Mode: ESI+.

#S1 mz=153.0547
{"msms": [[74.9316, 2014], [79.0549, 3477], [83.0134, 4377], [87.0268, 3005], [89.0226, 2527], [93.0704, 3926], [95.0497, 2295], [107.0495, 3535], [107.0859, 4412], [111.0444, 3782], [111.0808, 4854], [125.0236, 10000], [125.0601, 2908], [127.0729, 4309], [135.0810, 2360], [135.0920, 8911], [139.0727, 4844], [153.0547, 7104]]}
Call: Composition C8H9O3+; not identified further. Observed at 8.1 min.

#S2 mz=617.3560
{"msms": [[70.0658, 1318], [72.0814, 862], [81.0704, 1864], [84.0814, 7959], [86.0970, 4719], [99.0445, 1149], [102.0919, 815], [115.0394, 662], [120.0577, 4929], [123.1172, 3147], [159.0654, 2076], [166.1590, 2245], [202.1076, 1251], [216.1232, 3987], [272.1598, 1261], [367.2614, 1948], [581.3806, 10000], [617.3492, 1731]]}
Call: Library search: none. No confident formula. Losses from the precursor: HCl to 581.3806. By mass alone: 166.1590 C11H20N+, 159.0654 C7H11O4+, 123.1172 C9H15+, 115.0394 C5H7O3+, 102.0919 C5H12NO+, 99.0445 C5H7O2+, 86.0970 C5H12N+, 84.0814 C5H10N+, 81.0704 C6H9+, 72.0814 C4H10N+, 70.0658 C4H8N+. Possible markers: 86.0970 (leucine or isoleucine immonium), 84.0814 (lysine or pipecolate immonium). Observed at 8.1 min.

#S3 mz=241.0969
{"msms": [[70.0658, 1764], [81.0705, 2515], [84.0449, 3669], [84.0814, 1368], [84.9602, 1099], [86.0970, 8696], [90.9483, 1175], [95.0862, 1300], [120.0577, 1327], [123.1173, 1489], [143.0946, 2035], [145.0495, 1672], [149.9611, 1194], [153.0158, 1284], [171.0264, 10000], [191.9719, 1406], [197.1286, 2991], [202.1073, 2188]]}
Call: Composition C14H13N2O2+; not identified further. A better scan would help confirm this. Much of the strong signal is not assigned to this ion. Observed at 8.1 min.

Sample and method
Species named by the depositors: Streptomyces
Acquired on: Q Exactive
Extract: methanol
Study: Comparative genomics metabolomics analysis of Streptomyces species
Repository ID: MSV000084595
